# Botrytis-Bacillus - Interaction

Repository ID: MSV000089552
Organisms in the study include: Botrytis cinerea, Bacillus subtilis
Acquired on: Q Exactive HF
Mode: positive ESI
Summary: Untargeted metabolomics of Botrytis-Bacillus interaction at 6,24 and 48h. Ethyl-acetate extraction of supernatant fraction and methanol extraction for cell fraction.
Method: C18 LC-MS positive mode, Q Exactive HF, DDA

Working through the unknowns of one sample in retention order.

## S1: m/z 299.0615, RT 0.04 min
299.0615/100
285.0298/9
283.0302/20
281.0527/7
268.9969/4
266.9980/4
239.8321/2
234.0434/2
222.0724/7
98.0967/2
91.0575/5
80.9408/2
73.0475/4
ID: Likely metal adduct ion.

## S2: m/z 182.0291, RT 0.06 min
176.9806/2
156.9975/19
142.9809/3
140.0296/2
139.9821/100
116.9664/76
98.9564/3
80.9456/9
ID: Likely inorganic or metal-containing ion.

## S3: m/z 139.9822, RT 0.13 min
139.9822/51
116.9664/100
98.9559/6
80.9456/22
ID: Likely inorganic or metal-containing ion.

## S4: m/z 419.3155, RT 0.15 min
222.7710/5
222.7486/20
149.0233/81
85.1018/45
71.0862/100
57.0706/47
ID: Likely formula C26H42O4 ([M+H]+, ion C26H43O4+). Class: Benzene and substituted derivatives.
Assigned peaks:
  57.0706 = C4H9+
  71.0862 = C5H11+
  85.1018 = C6H13+
  149.0233 = C8H5O3+
Ranked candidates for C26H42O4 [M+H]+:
  0.30 Diisononyl phthalate, CC(C)CCCCCCOC(=O)c1ccccc1C(=O)OCCCCCCC(C)C
  0.05 Bis(3,5,5-trimethylhexyl) phthalate, CC(CCOC(=O)c1ccccc1C(=O)OCCC(C)CC(C)(C)C)CC(C)(C)C
  0.03 bis(2,4-dimethylheptyl) benzene-1,2-dicarboxylate, CCCC(C)CC(C)COC(=O)c1ccccc1C(=O)OCC(C)CC(C)CCC
  0.62 other

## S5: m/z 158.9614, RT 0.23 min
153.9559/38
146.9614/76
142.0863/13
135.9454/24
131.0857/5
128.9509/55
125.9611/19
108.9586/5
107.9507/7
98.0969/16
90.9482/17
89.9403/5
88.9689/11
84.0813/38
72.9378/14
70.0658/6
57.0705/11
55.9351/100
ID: Likely iron adduct ion: FeC3H5NO3+.

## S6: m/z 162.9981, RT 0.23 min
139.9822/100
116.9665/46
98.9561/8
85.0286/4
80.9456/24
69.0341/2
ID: Likely inorganic or metal-containing ion.

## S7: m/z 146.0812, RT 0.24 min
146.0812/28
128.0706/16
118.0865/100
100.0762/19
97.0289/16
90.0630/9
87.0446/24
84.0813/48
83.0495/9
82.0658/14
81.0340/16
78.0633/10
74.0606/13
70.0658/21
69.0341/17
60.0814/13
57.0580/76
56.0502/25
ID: Best ion formula, uncertain: C6H12NO3+.
Assigned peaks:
  56.0502 = C3H6N+ (loss of C3H6O3)
  60.0814 = C3H10N+ (loss of C3H2O3)
  69.0341 = C4H5O+ (loss of C2H7NO2)
  70.0658 = C4H8N+ (loss of C2H4O3)
  74.0606 = C3H8NO+ (loss of C3H4O2)
  81.0340 = C5H5O+ (loss of CH7NO2)
  82.0658 = C5H8N+ (loss of CH2O2 + H2O)
  83.0495 = C5H7O+ (loss of CH5NO2)
  84.0813 = C5H10N+ (loss of CH2O3)
  87.0446 = C4H7O2+ (loss of C2H5NO)
  97.0289 = C5H5O2+ (loss of CH7NO)
  100.0762 = C5H10NO+ (loss of CH2O2)
  118.0865 = C5H12NO2+ (loss of CO)
  128.0706 = C6H10NO2+ (loss of H2O)
  146.0812 = C6H12NO3+ (precursor)
Ranked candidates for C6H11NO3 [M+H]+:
  0.11 NC1COC2C(O)COC12
  0.89 other

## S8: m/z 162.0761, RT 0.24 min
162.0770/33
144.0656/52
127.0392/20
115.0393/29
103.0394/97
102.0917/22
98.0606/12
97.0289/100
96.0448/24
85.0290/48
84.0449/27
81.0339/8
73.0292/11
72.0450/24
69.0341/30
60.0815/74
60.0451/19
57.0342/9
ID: Tentatively Glucosamine, NC1C(O)OC(CO)C(O)C1O or a related isomer (C6H13NO5, [M+H-H2O]+).
Assigned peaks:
  57.0342 = C3H5O+
  60.0451 = C2H6NO+
  60.0815 = C3H10N+
  69.0341 = C4H5O+ (loss of C2H7NO3)
  72.0450 = C3H6NO+ (loss of C3H6O3)
  73.0292 = C3H5O2+ (loss of C3H7NO2)
  81.0339 = C5H5O+ (loss of CH7NO3)
  84.0449 = C4H6NO+ (loss of C2H6O3)
  85.0290 = C4H5O2+ (loss of C2H7NO2)
  96.0448 = C5H6NO+ (loss of CH6O3)
  97.0289 = C5H5O2+ (loss of CH7NO2)
  98.0606 = C5H8NO+ (loss of CH2O2 + H2O)
  103.0394 = C4H7O3+ (loss of C2H5NO)
  115.0393 = C5H7O3+ (loss of CH5NO)
  127.0392 = C6H7O3+ (loss of H2O + NH3)
  144.0656 = C6H10NO3+ (loss of H2O)
  162.0770 = C6H12NO4+ (precursor)
Ranked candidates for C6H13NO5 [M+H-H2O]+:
  0.34 Glucosamine, NC1C(O)OC(CO)C(O)C1O
  0.15 1-amino-3,4,5,6-tetrahydroxyhexan-2-one, NCC(=O)C(O)C(O)C(O)CO
  0.09 3-amino-3-deoxy-glucopyranose, NC1C(O)C(O)OC(CO)C1O
  0.06 2-amino-3,4,5,6-tetrahydroxyhexanal, NC(C=O)C(O)C(O)C(O)CO
  0.04 4-amino-2-(hydroxymethyl)oxane-2,3,5-triol, NC1C(O)COC(O)(CO)C1O
  0.32 other

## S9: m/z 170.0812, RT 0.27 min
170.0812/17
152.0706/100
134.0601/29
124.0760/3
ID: Likely pyridoxine, Cc1ncc(CO)c(CO)c1O or a close isomer (C8H11NO3, [M+H]+). Class: Pyridines and derivatives.
Assigned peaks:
  134.0601 = C8H8NO+ (loss of 2 H2O)
  152.0706 = C8H10NO2+ (loss of H2O)
  170.0812 = C8H12NO3+ (precursor)
Ranked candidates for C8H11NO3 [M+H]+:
  0.46 pyridoxine, Cc1ncc(CO)c(CO)c1O
  0.54 other

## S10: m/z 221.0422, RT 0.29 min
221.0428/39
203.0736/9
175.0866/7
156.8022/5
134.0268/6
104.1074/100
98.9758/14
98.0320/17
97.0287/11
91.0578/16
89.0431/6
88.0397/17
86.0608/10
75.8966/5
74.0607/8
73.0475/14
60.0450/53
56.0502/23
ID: Ion formula C9H10NaO5+; adduct and structure open. This ion alone may not settle the call.

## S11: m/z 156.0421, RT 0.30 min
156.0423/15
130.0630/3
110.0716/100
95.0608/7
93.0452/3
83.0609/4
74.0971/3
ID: Best ion formula, uncertain: C8H7NNaO+. This ion alone may not settle the call. Some main peaks are unassigned, so the spectrum may be mixed.

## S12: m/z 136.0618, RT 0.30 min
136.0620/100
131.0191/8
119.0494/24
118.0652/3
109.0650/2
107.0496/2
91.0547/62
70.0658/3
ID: Ion formula C5H6N5+; adduct and structure open.

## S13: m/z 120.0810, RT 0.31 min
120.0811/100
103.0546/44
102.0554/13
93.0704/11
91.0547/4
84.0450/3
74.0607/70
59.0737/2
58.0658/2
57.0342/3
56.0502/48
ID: Ion formula C8H10N+; adduct and structure open.
Assigned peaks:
  56.0502 = C3H6N+ (loss of C5H4)
  91.0547 = C7H7+ (loss of CH3N)
  93.0704 = C7H9+ (loss of HCN)
  103.0546 = C8H7+ (loss of NH3)
  120.0811 = C8H10N+ (precursor)

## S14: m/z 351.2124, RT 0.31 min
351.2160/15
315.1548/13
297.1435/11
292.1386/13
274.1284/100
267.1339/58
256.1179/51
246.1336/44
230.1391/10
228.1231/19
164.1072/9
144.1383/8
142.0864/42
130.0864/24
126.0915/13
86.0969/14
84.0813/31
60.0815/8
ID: Precursor loses C3H9N to 292.1386. Fragments with one fitting formula: 144.1383 C8H18NO+, 142.0864 C7H12NO2+, 130.0864 C6H12NO2+, 126.0915 C7H12NO+, 86.0969 C5H12N+, 84.0813 C5H10N+. Possible markers: 84.0813 (lysine or pipecolate immonium). Formula candidates: C15H31N2O7+, score 0.21. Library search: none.

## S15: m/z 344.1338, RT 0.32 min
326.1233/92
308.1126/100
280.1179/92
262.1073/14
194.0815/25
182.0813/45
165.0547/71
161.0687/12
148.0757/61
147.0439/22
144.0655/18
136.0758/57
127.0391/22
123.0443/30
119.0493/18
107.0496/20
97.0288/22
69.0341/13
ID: Likely N-Fructosyl tyrosine, O=C(O)C(Cc1ccc(O)cc1)NCC1(O)OC(CO)C(O)C1O or a close isomer (C15H21NO8, [M+H]+).
Assigned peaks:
  69.0341 = C4H5O+
  97.0288 = C5H5O2+
  107.0496 = C7H7O+
  119.0493 = C8H7O+
  123.0443 = C7H7O2+
  127.0391 = C6H7O3+
  136.0758 = C8H10NO+
  144.0655 = C6H10NO3+
  147.0439 = C9H7O2+
  148.0757 = C9H10NO+
  165.0547 = C9H9O3+
  182.0813 = C9H12NO3+
  194.0815 = C10H12NO3+
  262.1073 = C14H16NO4+ (loss of CH6O4)
  280.1179 = C14H18NO5+ (loss of CH2O2 + H2O)
  308.1126 = C15H18NO6+ (loss of 2 H2O)
  326.1233 = C15H20NO7+ (loss of H2O)
Ranked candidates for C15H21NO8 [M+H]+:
  0.18 N-(1-deoxy-fructopyranos-1-yl)-tyrosine betaine, O=C(O)C(Cc1ccc(O)cc1)NCC1(O)OCC(O)C(O)C1O
  0.17 N-Fructosyl tyrosine, O=C(O)C(Cc1ccc(O)cc1)NCC1(O)OC(CO)C(O)C1O
  0.03 O=C(O)C(Cc1ccc(O)cc1)NCC(=O)C(O)C(O)C(O)CO
  0.62 other

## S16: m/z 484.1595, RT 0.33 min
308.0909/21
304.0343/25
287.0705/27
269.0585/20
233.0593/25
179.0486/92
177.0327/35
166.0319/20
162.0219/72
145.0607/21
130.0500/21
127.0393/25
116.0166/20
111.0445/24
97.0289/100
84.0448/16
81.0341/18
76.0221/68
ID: Fragments with one fitting formula: 145.0607 C5H9N2O3+, 130.0500 C5H8NO3+, 127.0393 C6H7O3+, 111.0445 C6H7O2+, 97.0289 C5H5O2+, 84.0448 C4H6NO+, 81.0341 C5H5O+. Possible markers: 84.0448 (glutamate or glutamine fragment). Formula candidates: C17H30N3O11S+, score 0.13. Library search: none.

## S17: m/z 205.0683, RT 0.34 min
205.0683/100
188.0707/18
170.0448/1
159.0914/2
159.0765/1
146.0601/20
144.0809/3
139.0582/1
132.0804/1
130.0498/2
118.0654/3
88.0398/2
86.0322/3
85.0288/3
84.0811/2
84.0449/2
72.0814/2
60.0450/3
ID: Fragments with one fitting formula: 159.0765 C6H11N2O3+, 144.0809 C10H10N+, 130.0498 C5H8NO3+, 88.0398 C3H6NO2+, 84.0811 C5H10N+, 84.0449 C4H6NO+. No formula scored well. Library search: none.

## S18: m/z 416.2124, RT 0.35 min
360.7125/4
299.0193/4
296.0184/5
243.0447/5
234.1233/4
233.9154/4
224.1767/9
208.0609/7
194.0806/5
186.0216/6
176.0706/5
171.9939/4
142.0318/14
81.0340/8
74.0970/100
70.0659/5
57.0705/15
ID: Fragments with one fitting formula: 81.0340 C5H5O+, 74.0970 C4H12N+. No formula scored well. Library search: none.

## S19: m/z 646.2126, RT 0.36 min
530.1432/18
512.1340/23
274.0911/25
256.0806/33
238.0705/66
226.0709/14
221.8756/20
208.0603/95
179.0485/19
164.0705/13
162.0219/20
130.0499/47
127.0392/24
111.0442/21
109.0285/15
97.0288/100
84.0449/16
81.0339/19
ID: Fragments with one fitting formula: 130.0499 C5H8NO3+, 127.0392 C6H7O3+, 111.0442 C6H7O2+, 109.0285 C6H5O2+, 97.0288 C5H5O2+, 84.0449 C4H6NO+, 81.0339 C5H5O+. Possible markers: 84.0449 (glutamate or glutamine fragment). No formula scored well. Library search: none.

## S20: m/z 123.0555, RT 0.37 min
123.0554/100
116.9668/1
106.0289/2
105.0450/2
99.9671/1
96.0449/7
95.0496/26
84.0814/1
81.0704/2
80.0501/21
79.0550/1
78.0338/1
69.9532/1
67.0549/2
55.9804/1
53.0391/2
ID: Ion formula C6H7N2O+; adduct and structure open. Class: Pyridines and derivatives.
Assigned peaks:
  53.0391 = C4H5+ (loss of C2H2N2O)
  67.0549 = C5H7+ (loss of CN2O)
  80.0501 = C5H6N+ (loss of HNCO)
  96.0449 = C5H6NO+ (loss of HCN)
  105.0450 = C6H5N2+ (loss of H2O)
  106.0289 = C6H4NO+ (loss of NH3)
  123.0554 = C6H7N2O+ (precursor)

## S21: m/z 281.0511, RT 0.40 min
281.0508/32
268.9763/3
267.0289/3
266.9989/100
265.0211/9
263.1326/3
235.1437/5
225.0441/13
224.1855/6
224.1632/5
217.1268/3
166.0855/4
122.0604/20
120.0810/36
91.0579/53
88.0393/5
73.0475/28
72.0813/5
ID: Likely siloxane background ion.

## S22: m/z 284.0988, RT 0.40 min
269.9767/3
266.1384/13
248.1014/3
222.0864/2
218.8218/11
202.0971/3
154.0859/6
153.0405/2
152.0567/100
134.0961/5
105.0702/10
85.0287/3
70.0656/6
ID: Best ion formula, uncertain: C10H14N5O5+.
Assigned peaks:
  70.0656 = C4H8N+
  152.0567 = C5H6N5O+
  154.0859 = C8H12NO2+
Ranked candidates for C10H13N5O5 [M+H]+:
  0.06 Crotonoside, Nc1nc(O)nc2c1ncn2C1OC(CO)C(O)C1O
  0.05 Guanosine, Nc1nc2c(ncn2C2OC(CO)C(O)C2O)c(=O)[nH]1
  0.89 other

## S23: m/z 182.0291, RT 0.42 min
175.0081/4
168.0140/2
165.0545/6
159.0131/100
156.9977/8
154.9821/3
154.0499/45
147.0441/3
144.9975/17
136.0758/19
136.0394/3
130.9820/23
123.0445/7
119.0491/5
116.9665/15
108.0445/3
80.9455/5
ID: Likely inorganic or metal-containing ion. A better scan would help confirm this.

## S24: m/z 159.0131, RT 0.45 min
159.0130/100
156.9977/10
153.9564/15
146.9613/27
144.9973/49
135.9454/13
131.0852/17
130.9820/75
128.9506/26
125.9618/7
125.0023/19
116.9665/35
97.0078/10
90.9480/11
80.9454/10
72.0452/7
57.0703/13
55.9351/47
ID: Likely inorganic or metal-containing ion.

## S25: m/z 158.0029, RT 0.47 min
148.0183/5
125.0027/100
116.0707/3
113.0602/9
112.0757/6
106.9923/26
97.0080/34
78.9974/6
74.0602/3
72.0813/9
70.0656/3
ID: No formula scored well. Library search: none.
